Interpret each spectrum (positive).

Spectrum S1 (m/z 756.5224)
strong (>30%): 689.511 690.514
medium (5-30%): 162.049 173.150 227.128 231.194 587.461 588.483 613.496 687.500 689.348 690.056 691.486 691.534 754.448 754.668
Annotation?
Formula candidates: C41H74NO11+, score 0.29. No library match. tR 9.5 min.

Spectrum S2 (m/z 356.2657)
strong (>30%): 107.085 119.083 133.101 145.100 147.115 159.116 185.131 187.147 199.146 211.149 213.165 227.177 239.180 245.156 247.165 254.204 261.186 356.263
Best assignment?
Low-mass fragments fit 159.116 C12H15+, 133.101 C10H13+, 107.085 C8H11+. Formula: undetermined. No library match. tR 5.9 min.

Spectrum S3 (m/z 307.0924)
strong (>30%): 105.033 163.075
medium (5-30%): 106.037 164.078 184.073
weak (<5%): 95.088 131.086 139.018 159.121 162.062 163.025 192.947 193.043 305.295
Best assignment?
Formula candidates: C14H15N2O6+, score 0.36. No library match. tR 5.9 min.

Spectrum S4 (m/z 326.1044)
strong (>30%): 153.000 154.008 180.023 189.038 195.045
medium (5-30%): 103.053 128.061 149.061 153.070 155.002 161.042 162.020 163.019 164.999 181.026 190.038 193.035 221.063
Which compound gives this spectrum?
Low-mass fragments fit 103.053 C8H7+. Formula: undetermined. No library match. tR 3.8 min.

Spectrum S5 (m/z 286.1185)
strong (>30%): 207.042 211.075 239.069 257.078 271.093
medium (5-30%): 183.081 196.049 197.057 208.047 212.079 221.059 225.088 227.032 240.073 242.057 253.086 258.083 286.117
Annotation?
Formula candidates: C15H16N3O3+, score 0.58. If right, neutral C15H15N3O3, [M+H]+. If C15H16N3O3+: peaks explained: 211.075 C14H11O2+, 196.049 C11H6N3O+. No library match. tR 4.7 min.

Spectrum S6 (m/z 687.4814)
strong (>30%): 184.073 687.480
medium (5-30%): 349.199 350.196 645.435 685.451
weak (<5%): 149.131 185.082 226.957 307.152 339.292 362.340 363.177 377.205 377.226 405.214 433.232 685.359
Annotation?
Neutral losses: C3H6 to 645.435. Low-mass fragments fit 149.131 C11H17+. Formula: undetermined. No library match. tR 8.8 min.

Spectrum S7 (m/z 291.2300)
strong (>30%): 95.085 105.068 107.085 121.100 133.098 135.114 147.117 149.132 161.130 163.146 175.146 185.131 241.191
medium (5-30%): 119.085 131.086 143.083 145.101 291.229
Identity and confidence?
Tentative composition C19H31O2+. tR 7.5 min.
Assigned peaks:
95.085 = C7H11+
105.068 = C8H9+
107.085 = C8H11+
119.085 = C9H11+
121.100 = C9H13+
145.101 = C11H13+
147.117 = C11H15+
149.132 = C11H17+
163.146 = C12H19+
291.229 = C19H31O2+ precursor

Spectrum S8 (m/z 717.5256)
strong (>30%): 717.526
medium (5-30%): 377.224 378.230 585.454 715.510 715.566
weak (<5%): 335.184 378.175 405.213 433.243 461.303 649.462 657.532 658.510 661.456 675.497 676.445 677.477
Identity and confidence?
Tentative composition C41H74NaO8+. tR 9.3 min.

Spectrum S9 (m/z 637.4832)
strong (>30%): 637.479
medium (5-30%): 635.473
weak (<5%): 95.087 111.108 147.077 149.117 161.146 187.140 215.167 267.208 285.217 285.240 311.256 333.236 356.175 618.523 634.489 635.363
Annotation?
Low-mass fragments fit 149.117 C7H17O3+. Formula: undetermined. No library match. tR 9.3 min.

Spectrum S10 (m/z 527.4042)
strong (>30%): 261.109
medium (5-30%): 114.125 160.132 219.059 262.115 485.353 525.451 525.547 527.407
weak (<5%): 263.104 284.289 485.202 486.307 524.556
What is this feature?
Formula candidates: C29H55N2O6+, score 0.18. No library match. tR 9.3 min.

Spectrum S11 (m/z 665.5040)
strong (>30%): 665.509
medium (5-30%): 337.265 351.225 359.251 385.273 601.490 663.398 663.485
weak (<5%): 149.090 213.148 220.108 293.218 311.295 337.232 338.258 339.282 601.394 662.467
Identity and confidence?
Low-mass fragments fit 149.090 C5H13N2O3+. Formula: undetermined. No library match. tR 9.7 min.

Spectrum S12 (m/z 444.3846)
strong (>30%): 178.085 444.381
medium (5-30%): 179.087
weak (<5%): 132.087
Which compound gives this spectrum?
Tentative composition C29H50NO2+. This scan alone may not settle the call. tR 9.6 min.
Assigned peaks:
178.085 = C10H12NO2+
444.381 = C29H50NO2+ precursor
Structure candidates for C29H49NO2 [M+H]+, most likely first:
Cc1c(C)c2c(c(C)c1N=O)CCC(C)(CCCC(C)CCCC(C)CCCC(C)C)O2: 0.30
other: 0.70

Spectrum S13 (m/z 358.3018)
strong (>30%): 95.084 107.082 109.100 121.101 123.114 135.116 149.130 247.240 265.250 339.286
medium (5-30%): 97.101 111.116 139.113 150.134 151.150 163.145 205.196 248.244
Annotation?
Low-mass fragments fit 135.116 C10H15+, 121.101 C9H13+, 111.116 C8H15+, 109.100 C8H13+, 97.101 C7H13+. Formula: undetermined. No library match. tR 7.2 min.

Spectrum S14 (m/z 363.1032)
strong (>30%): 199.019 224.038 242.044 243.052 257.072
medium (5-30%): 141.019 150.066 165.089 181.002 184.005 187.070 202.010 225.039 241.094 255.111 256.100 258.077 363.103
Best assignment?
Neutral losses: C6H8O6 to 187.070. Low-mass fragments fit 141.019 C6H5O4+. Formula: undetermined. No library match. tR 3.5 min.

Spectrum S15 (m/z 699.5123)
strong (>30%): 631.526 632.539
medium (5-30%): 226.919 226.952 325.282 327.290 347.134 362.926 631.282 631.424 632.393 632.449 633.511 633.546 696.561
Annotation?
Reads as inorganic or metal-containing ion. This scan alone may not settle the call. tR 10.8 min.

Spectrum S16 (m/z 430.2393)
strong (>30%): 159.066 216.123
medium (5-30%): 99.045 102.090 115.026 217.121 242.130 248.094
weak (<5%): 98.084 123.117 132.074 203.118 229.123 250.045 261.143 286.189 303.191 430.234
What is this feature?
Likely COC(=O)CCC(=O)OCCN1C(C)(C)CC(OC(=O)CCC(=O)OC)CC1(C)C (C21H35NO8, [M+H]+). tR 3.3 min.
Assigned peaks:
99.045 = C5H7O2+
102.090 = C5H12NO+
123.117 = C9H15+
159.066 = C10H9NO+•
216.123 = C10H18NO4+
217.121 = C14H17O2+
Structure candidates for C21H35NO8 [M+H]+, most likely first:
COC(=O)CCC(=O)OCCN1C(C)(C)CC(OC(=O)CCC(=O)OC)CC1(C)C: 0.74
other: 0.26

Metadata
Source given for the study: animalia
Acquired on: maXis
Preparation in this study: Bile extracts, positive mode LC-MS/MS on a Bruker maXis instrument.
Method: positive mode LC-MS/MS, maXis
Material: gallbladder
Data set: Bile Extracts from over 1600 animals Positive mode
